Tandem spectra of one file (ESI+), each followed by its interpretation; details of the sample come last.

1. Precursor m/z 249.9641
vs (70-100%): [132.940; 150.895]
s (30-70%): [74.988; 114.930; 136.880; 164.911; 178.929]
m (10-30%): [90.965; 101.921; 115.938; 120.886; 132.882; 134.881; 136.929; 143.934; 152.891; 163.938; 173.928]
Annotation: Likely inorganic or metal-containing ion. (p = 0.65). RT 6.0 min.

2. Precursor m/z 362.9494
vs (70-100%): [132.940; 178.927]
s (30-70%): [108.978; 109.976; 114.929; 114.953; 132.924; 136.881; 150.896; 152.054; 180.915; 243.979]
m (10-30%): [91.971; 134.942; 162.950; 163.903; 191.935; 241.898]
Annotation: Likely inorganic or metal-containing ion. (p = 0.65). RT 6.0 min.

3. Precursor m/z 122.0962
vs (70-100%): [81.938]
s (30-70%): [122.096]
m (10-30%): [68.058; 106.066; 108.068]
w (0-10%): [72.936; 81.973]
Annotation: C8H12N+; most likely C8H11N as [M+H]+. No structure assigned. Some main peaks are unassigned, so the spectrum may be mixed. RT 6.0 min.

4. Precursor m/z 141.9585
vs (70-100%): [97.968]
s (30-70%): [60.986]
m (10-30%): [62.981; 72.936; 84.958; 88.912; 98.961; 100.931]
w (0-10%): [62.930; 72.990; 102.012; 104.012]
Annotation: Likely inorganic or metal-containing ion. (p = 0.80). RT 6.1 min.

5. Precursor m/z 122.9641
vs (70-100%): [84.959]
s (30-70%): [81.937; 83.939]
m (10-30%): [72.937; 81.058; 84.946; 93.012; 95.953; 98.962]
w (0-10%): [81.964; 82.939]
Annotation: Likely inorganic or metal-containing ion. (p = 0.80). RT 6.1 min.

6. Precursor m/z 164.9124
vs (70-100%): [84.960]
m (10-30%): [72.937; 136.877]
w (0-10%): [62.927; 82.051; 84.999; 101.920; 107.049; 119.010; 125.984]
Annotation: Likely inorganic or metal-containing ion. (p = 0.65). RT 6.1 min.

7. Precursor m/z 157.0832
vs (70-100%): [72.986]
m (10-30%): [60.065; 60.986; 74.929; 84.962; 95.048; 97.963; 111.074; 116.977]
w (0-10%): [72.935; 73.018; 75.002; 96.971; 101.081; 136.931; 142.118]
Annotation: Likely inorganic or metal-containing ion. A better scan would help confirm this. (p = 0.78). RT 6.1 min.

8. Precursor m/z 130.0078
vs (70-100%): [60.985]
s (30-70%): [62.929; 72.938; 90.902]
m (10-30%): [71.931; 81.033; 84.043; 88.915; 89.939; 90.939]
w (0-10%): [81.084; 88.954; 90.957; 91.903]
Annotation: Likely inorganic or metal-containing ion. (p = 0.80). RT 6.1 min.

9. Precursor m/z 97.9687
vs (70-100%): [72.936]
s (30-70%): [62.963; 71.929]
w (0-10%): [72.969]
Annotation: Likely inorganic or metal-containing ion. A better scan would help confirm this. (p = 0.76). RT 6.2 min.

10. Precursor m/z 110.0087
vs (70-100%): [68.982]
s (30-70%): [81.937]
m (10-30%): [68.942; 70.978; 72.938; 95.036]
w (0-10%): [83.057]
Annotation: Likely inorganic or metal-containing ion. A better scan would help confirm this. (p = 0.78). RT 6.2 min.

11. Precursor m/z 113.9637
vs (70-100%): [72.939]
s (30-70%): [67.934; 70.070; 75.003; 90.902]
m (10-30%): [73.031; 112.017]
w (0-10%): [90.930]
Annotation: Likely inorganic or metal-containing ion. A better scan would help confirm this. (p = 0.55). RT 6.2 min.

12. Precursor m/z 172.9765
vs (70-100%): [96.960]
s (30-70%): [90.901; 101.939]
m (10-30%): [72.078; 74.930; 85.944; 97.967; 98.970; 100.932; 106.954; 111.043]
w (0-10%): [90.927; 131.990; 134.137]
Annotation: Likely inorganic or metal-containing ion. (p = 0.80). RT 6.2 min.

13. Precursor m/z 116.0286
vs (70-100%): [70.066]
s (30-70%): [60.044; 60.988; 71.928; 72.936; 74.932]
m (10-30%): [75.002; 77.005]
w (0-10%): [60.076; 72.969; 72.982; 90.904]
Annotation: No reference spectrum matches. Formula: undetermined. RT 6.2 min.

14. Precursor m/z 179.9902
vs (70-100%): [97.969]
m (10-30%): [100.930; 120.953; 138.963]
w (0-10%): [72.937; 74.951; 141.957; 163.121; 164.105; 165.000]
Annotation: Likely inorganic or metal-containing ion. (p = 0.80). RT 6.2 min.

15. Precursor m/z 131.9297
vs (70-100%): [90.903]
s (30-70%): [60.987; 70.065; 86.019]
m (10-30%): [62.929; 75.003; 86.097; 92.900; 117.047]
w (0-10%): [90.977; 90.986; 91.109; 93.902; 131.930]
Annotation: Likely inorganic or metal-containing ion. (p = 0.80). RT 6.2 min.

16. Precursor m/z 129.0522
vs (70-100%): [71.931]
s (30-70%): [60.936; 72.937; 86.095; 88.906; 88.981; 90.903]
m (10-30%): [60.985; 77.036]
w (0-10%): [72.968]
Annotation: Likely inorganic or metal-containing ion. (p = 0.80). RT 6.2 min.

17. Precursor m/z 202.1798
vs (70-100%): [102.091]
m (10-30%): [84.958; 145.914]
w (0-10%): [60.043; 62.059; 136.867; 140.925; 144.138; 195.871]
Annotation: Likely 4-Hydroxy-1-(2-hydroxyethyl)-2,2,6,6-tetramethylpiperidine, CC1(C)CC(O)CC(C)(C)N1CCO (C11H23NO2, [M+H]+). A better scan would help confirm this. (p = 0.78). RT 6.3 min.
Ranked candidates for C11H23NO2 [M+H]+: 4-Hydroxy-1-(2-hydroxyethyl)-2,2,6,6-tetramethylpiperidine, CC1(C)CC(O)CC(C)(C)N1CCO 78% | none of these 22%
Peak formulas, by exact mass: 144.138 = C8H18NO+ (C3H6O lost) | 102.091 = C5H12NO+ | 62.059 = C2H8NO+

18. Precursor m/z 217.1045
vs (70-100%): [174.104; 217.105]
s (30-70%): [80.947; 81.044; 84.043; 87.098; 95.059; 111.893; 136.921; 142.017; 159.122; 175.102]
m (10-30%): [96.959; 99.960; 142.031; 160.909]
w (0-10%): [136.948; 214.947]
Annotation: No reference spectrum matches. Formula: undetermined. Low-mass fragments fit 95.059 C5H7N2+, 81.044 C4H5N2+. RT 6.3 min.

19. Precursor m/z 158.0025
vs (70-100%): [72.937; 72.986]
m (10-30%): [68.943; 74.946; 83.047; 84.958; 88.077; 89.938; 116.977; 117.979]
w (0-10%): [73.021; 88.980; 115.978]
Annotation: Likely inorganic or metal-containing ion. (p = 0.65). RT 6.4 min.

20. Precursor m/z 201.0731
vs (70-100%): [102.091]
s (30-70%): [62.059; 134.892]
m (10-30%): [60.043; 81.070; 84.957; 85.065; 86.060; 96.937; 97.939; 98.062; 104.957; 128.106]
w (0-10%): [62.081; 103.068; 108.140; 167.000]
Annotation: Tentative composition C7H14NaO5+. Some main peaks are unassigned, so the spectrum may be mixed. RT 6.4 min.

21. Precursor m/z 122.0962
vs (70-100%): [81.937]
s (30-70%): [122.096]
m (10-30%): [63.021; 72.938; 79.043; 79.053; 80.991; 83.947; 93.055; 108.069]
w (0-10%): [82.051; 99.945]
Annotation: Tentative composition C8H12N+. Some main peaks are unassigned, so the spectrum may be mixed. RT 6.5 min.

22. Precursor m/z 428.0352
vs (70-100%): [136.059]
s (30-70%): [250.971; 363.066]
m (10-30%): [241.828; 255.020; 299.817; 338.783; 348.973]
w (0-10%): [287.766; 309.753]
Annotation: Tentative composition C10H16N5O10P2+. Class: Purine nucleotides. (p = 0.63). RT 6.5 min.
Ranked candidates for C10H15N5O10P2 [M+H]+: Adenosine 3',5'-diphosphate, Nc1ncnc2c1ncn2C1OC(COP(=O)(O)O)C(OP(=O)(O)O)C1O 16% | Adenosine 5'-diphosphate, Nc1ncnc2c1ncn2C1OC(COP(=O)(O)OP(=O)(O)O)C(O)C1O 4% | adenosine-2'-5'-diphosphate, Nc1ncnc2c1ncn2C1OC(COP(=O)(O)O)C(O)C1OP(=O)(O)O 4% | none of these 76%
Peak formulas, by exact mass: 348.973 = C8H7N4O8P2+ (C2H9NO2 lost) | 136.059 = C4H10NO4+

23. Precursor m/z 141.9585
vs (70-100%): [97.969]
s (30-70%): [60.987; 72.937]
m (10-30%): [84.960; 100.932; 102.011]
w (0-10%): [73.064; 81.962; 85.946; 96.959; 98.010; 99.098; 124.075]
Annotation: Likely inorganic or metal-containing ion. (p = 0.80). RT 6.6 min.

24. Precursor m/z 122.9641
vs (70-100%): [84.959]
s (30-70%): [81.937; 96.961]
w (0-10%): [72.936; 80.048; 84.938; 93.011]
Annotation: Likely inorganic or metal-containing ion. (p = 0.80). RT 6.6 min.

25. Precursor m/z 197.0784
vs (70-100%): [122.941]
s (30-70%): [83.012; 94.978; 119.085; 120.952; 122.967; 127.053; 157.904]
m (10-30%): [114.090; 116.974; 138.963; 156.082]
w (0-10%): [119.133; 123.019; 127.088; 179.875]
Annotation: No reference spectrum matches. Formula: undetermined. Low-mass fragments fit 83.012 C4H3O2+. RT 6.6 min.

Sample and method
Organism: Homo sapiens
Mass spectrometer: 6540 Q-TOF LC/MS
Treatment: anti-CD3/CD28 antibodies
Time: 16 h
Material: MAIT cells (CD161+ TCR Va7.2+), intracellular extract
Title: Metabolomics Workbench ST001653 - GNPS Mucosal-Associated-Invariant-T (MAIT) cells stimulated with IL-12/IL-12, anti-CD3/CD28 or both for 16 hours
